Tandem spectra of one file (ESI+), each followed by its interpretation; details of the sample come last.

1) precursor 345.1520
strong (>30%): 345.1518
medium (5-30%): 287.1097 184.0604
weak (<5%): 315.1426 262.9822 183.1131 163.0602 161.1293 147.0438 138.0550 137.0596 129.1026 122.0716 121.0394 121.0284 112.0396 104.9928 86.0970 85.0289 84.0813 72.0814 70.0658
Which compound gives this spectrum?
Precursor loses CH2O to 315.1426. By mass alone: 163.0602 C6H11O5+, 138.0550 C7H8NO2+, 129.1026 C6H13N2O+, 122.0716 C6H8N3+, 121.0394 C6H5N2O+, 112.0396 C5H6NO2+, 86.0970 C5H12N+, 85.0289 C4H5O2+, 84.0813 C5H10N+, 72.0814 C4H10N+, 70.0658 C4H8N+. Possible markers: 84.0813 (lysine or pipecolate immonium), 70.0658 (proline immonium). Energy setting: 27.5.

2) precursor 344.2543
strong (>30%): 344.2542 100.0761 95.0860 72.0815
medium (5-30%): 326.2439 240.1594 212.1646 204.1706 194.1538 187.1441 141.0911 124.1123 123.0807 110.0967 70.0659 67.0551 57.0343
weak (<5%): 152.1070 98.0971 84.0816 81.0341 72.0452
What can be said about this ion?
Likely formula C17H33N3O4 ([M+H]+, ion C17H34N3O4+). Energy setting: 27.5.
Peak formulas, by exact mass: m/z 57.0343 C3H5O+; m/z 67.0551 C5H7+; m/z 70.0659 C4H8N+; m/z 72.0452 C3H6NO+; m/z 72.0815 C4H10N+; m/z 81.0341 C5H5O+; m/z 95.0860 C7H11+; m/z 100.0761 C5H10NO+; m/z 110.0967 C7H12N+; m/z 123.0807 C8H11O+; m/z 124.1123 C8H14N+; m/z 141.0911 C8H13O2+; m/z 152.1070 C9H14NO+; m/z 187.1441 C9H19N2O2+; m/z 194.1538 C12H20NO+; m/z 204.1706 C9H22N3O2+; m/z 212.1646 C12H22NO2+; m/z 240.1594 C13H22NO3+; m/z 326.2439 C17H32N3O3+; m/z 344.2542 C17H34N3O4+ precursor

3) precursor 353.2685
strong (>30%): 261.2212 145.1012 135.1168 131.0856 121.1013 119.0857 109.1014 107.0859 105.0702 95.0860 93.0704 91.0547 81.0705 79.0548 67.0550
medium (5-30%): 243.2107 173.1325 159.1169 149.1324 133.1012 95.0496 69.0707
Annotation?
A weak lead: MG 18:3, C21H36O4, [M+H]+. Energy setting: 27.5.
Peak formulas, by exact mass: m/z 67.0550 C5H7+; m/z 69.0707 C5H9+; m/z 79.0548 C6H7+; m/z 81.0705 C6H9+; m/z 91.0547 C7H7+; m/z 93.0704 C7H9+; m/z 95.0496 C6H7O+; m/z 95.0860 C7H11+; m/z 105.0702 C8H9+; m/z 107.0859 C8H11+; m/z 109.1014 C8H13+; m/z 119.0857 C9H11+; m/z 121.1013 C9H13+; m/z 131.0856 C10H11+; m/z 133.1012 C10H13+; m/z 135.1168 C10H15+; m/z 145.1012 C11H13+; m/z 149.1324 C11H17+; m/z 159.1169 C12H15+; m/z 173.1325 C13H17+; m/z 243.2107 C18H27+; m/z 261.2212 C18H29O+

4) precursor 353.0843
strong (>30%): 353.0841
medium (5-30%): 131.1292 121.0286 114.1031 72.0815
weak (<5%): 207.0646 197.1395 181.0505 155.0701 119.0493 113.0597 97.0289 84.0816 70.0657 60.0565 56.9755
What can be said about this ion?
By mass alone: 155.0701 C8H11O3+, 131.1292 C5H15N4+, 114.1031 C5H12N3+, 113.0597 C6H9O2+, 97.0289 C5H5O2+, 70.0657 C4H8N+. Possible markers: 70.0657 (proline immonium). Energy setting: 27.5.

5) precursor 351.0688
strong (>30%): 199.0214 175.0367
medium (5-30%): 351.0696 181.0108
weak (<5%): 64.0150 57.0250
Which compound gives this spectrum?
Likely formula C14H16O9 ([M+Na]+, ion C14H16NaO9+). Likely class: Organooxygen compounds. Energy setting: 27.5.
Structure candidates for C14H16O9 [M+Na]+, most likely first: CC(=O)c1ccc(OC2OC(C(=O)O)C(O)C(O)C2O)cc1O 0.14; COC(=O)c1ccc(OC2OC(C(=O)O)C(O)C(O)C2O)cc1 (in silico) 0.07; other 0.79
Peak formulas, by exact mass: m/z 175.0367 C8H8NaO3+; m/z 181.0108 C6H6NaO5+; m/z 199.0214 C6H8NaO6+; m/z 351.0696 C14H16NaO9+ precursor

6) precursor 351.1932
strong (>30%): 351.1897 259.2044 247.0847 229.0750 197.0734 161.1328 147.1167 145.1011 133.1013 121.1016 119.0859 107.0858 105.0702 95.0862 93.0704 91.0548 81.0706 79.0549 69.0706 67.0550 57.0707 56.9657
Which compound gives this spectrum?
By mass alone: 161.1328 C12H17+, 147.1167 C11H15+, 145.1011 C11H13+, 133.1013 C10H13+, 121.1016 C9H13+, 119.0859 C9H11+, 107.0858 C8H11+, 105.0702 C8H9+, 95.0862 C7H11+, 93.0704 C7H9+, 91.0548 C7H7+, 81.0706 C6H9+, 79.0549 C6H7+. Possible markers: 91.0548 (benzyl or tropylium). Energy setting: 27.5.

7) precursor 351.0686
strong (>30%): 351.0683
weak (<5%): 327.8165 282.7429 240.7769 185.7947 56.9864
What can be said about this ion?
Likely inorganic or metal-containing ion. Energy setting: 27.5.

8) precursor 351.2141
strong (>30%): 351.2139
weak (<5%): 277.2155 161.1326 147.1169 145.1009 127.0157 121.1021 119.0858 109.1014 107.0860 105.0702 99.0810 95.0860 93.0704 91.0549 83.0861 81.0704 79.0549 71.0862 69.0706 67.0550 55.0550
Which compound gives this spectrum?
Best ion formula, uncertain: C18H32NaO5+. The call may need more than this one scan. Energy setting: 27.5.
Peak formulas, by exact mass: m/z 55.0550 C4H7+; m/z 67.0550 C5H7+; m/z 69.0706 C5H9+; m/z 71.0862 C5H11+; m/z 79.0549 C6H7+; m/z 81.0704 C6H9+; m/z 83.0861 C6H11+; m/z 91.0549 C7H7+; m/z 93.0704 C7H9+; m/z 95.0860 C7H11+; m/z 99.0810 C6H11O+; m/z 105.0702 C8H9+; m/z 107.0860 C8H11+; m/z 109.1014 C8H13+; m/z 119.0858 C9H11+; m/z 121.1021 C9H13+; m/z 145.1009 C11H13+; m/z 147.1169 C11H15+; m/z 161.1326 C12H17+; m/z 351.2139 C18H32NaO5+ precursor

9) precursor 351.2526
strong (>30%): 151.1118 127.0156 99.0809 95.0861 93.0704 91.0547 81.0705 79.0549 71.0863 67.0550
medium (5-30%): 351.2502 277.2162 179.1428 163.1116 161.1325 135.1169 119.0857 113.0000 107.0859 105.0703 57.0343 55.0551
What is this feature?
By mass alone: 163.1116 C11H15O+, 161.1325 C12H17+, 151.1118 C10H15O+, 135.1169 C10H15+, 119.0857 C9H11+, 107.0859 C8H11+, 105.0703 C8H9+, 99.0809 C6H11O+, 95.0861 C7H11+, 93.0704 C7H9+, 91.0547 C7H7+, 81.0705 C6H9+, 79.0549 C6H7+. Possible markers: 91.0547 (benzyl or tropylium). Energy setting: 27.5.

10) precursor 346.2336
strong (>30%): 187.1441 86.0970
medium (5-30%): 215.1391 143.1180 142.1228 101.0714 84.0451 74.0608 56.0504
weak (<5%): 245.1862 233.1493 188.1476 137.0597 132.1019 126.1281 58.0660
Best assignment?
Tentatively Thr-Leu-Ile, CCC(C)C(NC(=O)C(CC(C)C)NC(=O)C(N)C(C)O)C(=O)O or a related isomer (C16H31N3O5, [M+H]+). Energy setting: 27.5.
Structure candidates for C16H31N3O5 [M+H]+, most likely first: Thr-Ile-Ile, CCC(C)C(NC(=O)C(NC(=O)C(N)C(C)O)C(C)CC)C(=O)O 0.13; Thr-Ile-Leu, CCC(C)C(NC(=O)C(N)C(C)O)C(=O)NC(CC(C)C)C(=O)O 0.07; Thr-Leu-Ile, CCC(C)C(NC(=O)C(CC(C)C)NC(=O)C(N)C(C)O)C(=O)O 0.05; other 0.75
Peak formulas, by exact mass: m/z 56.0504 C3H6N+; m/z 74.0608 C3H8NO+; m/z 84.0451 C4H6NO+; m/z 86.0970 C5H12N+; m/z 101.0714 C4H9N2O+; m/z 142.1228 C8H16NO+; m/z 143.1180 C7H15N2O+; m/z 187.1441 C9H19N2O2+; m/z 215.1391 C10H19N2O3+; m/z 245.1862 C12H25N2O3+

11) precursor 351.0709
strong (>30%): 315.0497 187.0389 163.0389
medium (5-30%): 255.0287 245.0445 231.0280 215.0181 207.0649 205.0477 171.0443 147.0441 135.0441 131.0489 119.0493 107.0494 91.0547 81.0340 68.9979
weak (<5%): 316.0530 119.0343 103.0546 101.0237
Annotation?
Best ion formula, uncertain: C16H15O9+. Energy setting: 27.5.
Peak formulas, by exact mass: m/z 68.9979 C3HO2+; m/z 81.0340 C5H5O+; m/z 91.0547 C7H7+; m/z 101.0237 C4H5O3+; m/z 103.0546 C8H7+; m/z 107.0494 C7H7O+; m/z 119.0343 C4H7O4+; m/z 119.0493 C8H7O+; m/z 131.0489 C9H7O+; m/z 135.0441 C8H7O2+; m/z 147.0441 C9H7O2+; m/z 163.0389 C9H7O3+; m/z 171.0443 C11H7O2+; m/z 187.0389 C11H7O3+; m/z 207.0649 C11H11O4+; m/z 215.0181 C8H7O7+; m/z 245.0445 C13H9O5+; m/z 315.0497 C16H11O7+

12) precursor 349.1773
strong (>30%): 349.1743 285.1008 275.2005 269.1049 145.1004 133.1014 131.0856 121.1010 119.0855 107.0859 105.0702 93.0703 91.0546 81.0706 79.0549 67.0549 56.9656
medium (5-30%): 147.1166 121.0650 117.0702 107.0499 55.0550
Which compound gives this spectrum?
By mass alone: 147.1166 C11H15+, 133.1014 C10H13+, 131.0856 C10H11+, 121.1010 C9H13+, 121.0650 C8H9O+, 119.0855 C9H11+, 117.0702 C9H9+, 107.0859 C8H11+, 105.0702 C8H9+, 93.0703 C7H9+, 91.0546 C7H7+, 79.0549 C6H7+, 67.0549 C5H7+. Possible markers: 91.0546 (benzyl or tropylium). Energy setting: 27.5.

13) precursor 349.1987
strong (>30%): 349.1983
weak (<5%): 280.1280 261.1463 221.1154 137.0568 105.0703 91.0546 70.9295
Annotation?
Best ion formula, uncertain: C18H30NaO5+. Energy setting: 27.5.
Peak formulas, by exact mass: m/z 91.0546 C7H7+; m/z 105.0703 C8H9+; m/z 137.0568 C6H10NaO2+; m/z 221.1154 C11H18NaO3+; m/z 261.1463 C14H22NaO3+; m/z 349.1983 C18H30NaO5+ precursor

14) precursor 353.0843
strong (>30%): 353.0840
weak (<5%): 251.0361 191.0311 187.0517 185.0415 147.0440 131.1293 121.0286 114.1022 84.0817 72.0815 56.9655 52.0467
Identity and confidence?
Precursor loses C6H10O5 to 191.0311. By mass alone: 131.1293 C5H15N4+, 114.1022 C5H12N3+. Energy setting: 27.5.

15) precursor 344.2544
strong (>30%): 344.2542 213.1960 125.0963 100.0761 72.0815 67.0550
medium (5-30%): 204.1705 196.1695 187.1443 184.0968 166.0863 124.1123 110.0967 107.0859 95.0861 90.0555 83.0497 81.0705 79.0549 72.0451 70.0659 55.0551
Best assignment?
Likely formula C17H33N3O4 ([M+H]+, ion C17H34N3O4+). Energy setting: 27.5.
Peak formulas, by exact mass: m/z 55.0551 C4H7+; m/z 67.0550 C5H7+; m/z 70.0659 C4H8N+; m/z 72.0451 C3H6NO+; m/z 72.0815 C4H10N+; m/z 79.0549 C6H7+; m/z 81.0705 C6H9+; m/z 83.0497 C5H7O+; m/z 90.0555 C3H8NO2+; m/z 95.0861 C7H11+; m/z 100.0761 C5H10NO+; m/z 107.0859 C8H11+; m/z 110.0967 C7H12N+; m/z 124.1123 C8H14N+; m/z 125.0963 C8H13O+; m/z 166.0863 C9H12NO2+; m/z 184.0968 C9H14NO3+; m/z 187.1443 C9H19N2O2+; m/z 196.1695 C12H22NO+; m/z 204.1705 C9H22N3O2+; m/z 213.1960 C12H25N2O+; m/z 344.2542 C17H34N3O4+ precursor

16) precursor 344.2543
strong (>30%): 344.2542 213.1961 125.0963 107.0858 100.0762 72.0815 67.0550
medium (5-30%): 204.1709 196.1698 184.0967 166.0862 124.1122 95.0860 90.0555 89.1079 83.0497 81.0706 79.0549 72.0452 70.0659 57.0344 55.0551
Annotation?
Likely formula C17H33N3O4 ([M+H]+, ion C17H34N3O4+). Energy setting: 27.5.
Peak formulas, by exact mass: m/z 55.0551 C4H7+; m/z 57.0344 C3H5O+; m/z 67.0550 C5H7+; m/z 70.0659 C4H8N+; m/z 72.0452 C3H6NO+; m/z 72.0815 C4H10N+; m/z 79.0549 C6H7+; m/z 81.0706 C6H9+; m/z 83.0497 C5H7O+; m/z 89.1079 C4H13N2+; m/z 90.0555 C3H8NO2+; m/z 95.0860 C7H11+; m/z 100.0762 C5H10NO+; m/z 107.0858 C8H11+; m/z 124.1122 C8H14N+; m/z 125.0963 C8H13O+; m/z 166.0862 C9H12NO2+; m/z 184.0967 C9H14NO3+; m/z 196.1698 C12H22NO+; m/z 204.1709 C9H22N3O2+; m/z 213.1961 C12H25N2O+; m/z 344.2542 C17H34N3O4+ precursor

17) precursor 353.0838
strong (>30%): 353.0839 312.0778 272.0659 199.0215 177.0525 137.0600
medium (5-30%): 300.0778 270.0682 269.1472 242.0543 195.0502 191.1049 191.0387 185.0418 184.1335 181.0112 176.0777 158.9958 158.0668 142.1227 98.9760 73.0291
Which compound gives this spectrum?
Best ion formula, uncertain: C14H18NaO9+. Energy setting: 27.5.
Peak formulas, by exact mass: m/z 73.0291 C3H5O2+; m/z 137.0600 C8H9O2+; m/z 177.0525 C8H10NaO3+; m/z 181.0112 C6H6NaO5+; m/z 185.0418 C6H10NaO5+; m/z 191.1049 C10H16NaO2+; m/z 195.0502 C6H11O7+; m/z 199.0215 C6H8NaO6+; m/z 353.0839 C14H18NaO9+ precursor

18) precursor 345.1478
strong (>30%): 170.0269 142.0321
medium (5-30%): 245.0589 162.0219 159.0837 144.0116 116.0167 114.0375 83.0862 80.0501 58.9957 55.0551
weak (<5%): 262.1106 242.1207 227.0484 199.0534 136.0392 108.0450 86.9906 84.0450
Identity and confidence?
Best ion formula, uncertain: C15H25N2O5S+. Energy setting: 27.5.
Peak formulas, by exact mass: m/z 55.0551 C4H7+; m/z 58.9957 C2H3S+; m/z 80.0501 C5H6N+; m/z 83.0862 C6H11+; m/z 84.0450 C4H6NO+; m/z 108.0450 C6H6NO+; m/z 114.0375 C5H8NS+; m/z 116.0167 C4H6NOS+; m/z 142.0321 C6H8NOS+; m/z 144.0116 C5H6NO2S+; m/z 159.0837 C8H15OS+; m/z 162.0219 C5H8NO3S+; m/z 170.0269 C7H8NO2S+; m/z 199.0534 C8H11N2O2S+; m/z 227.0484 C9H11N2O3S+; m/z 245.0589 C9H13N2O4S+; m/z 262.1106 C11H20NO4S+

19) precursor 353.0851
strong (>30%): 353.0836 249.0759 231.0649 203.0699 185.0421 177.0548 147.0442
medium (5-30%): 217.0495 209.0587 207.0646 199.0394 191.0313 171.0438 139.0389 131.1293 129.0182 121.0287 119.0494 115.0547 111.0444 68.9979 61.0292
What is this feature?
Precursor loses C6H10O5 to 191.0313. By mass alone: 139.0389 C7H7O3+, 131.1293 C5H15N4+, 115.0547 C9H7+, 111.0444 C6H7O2+. Candidate ion formulas, none certain: C14H18NaO9+ (score 0.13, explains 84%). Energy setting: 27.5.

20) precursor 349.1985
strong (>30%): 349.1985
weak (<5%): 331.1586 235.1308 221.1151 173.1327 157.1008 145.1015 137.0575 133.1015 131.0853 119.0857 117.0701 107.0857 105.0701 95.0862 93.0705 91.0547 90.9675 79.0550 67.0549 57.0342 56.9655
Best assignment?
Best ion formula, uncertain: C18H30NaO5+. Energy setting: 27.5.
Peak formulas, by exact mass: m/z 57.0342 C3H5O+; m/z 67.0549 C5H7+; m/z 79.0550 C6H7+; m/z 91.0547 C7H7+; m/z 93.0705 C7H9+; m/z 95.0862 C7H11+; m/z 105.0701 C8H9+; m/z 107.0857 C8H11+; m/z 117.0701 C9H9+; m/z 119.0857 C9H11+; m/z 131.0853 C10H11+; m/z 133.1015 C10H13+; m/z 137.0575 C6H10NaO2+; m/z 145.1015 C11H13+; m/z 157.1008 C12H13+; m/z 173.1327 C13H17+; m/z 221.1151 C11H18NaO3+; m/z 235.1308 C12H20NaO3+; m/z 349.1985 C18H30NaO5+ precursor

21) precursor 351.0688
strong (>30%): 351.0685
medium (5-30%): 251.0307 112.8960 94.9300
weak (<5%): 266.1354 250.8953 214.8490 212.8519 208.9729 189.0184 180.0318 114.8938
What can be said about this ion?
Likely inorganic or metal-containing ion. Energy setting: 27.5.

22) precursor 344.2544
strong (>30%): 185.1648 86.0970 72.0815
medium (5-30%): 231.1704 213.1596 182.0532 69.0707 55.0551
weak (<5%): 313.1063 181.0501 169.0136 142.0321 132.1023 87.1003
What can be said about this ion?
Tentatively Val-Leu-Ile, CCC(C)C(NC(=O)C(CC(C)C)NC(=O)C(N)C(C)C)C(=O)O or a related isomer (C17H33N3O4, [M+H]+). Energy setting: 27.5.
Structure candidates for C17H33N3O4 [M+H]+, most likely first: Val-Ile-Ile, CCC(C)C(NC(=O)C(NC(=O)C(N)C(C)C)C(C)CC)C(=O)O 0.06; Val-Ile-Leu, CCC(C)C(NC(=O)C(N)C(C)C)C(=O)NC(CC(C)C)C(=O)O 0.04; Val-Leu-Ile, CCC(C)C(NC(=O)C(CC(C)C)NC(=O)C(N)C(C)C)C(=O)O 0.03; other 0.87
Peak formulas, by exact mass: m/z 55.0551 C4H7+; m/z 69.0707 C5H9+; m/z 72.0815 C4H10N+; m/z 86.0970 C5H12N+; m/z 185.1648 C10H21N2O+; m/z 213.1596 C11H21N2O2+; m/z 231.1704 C11H23N2O3+

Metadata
Source given for the study: Scutellaria barbata
MS platform: Q Exactive
Data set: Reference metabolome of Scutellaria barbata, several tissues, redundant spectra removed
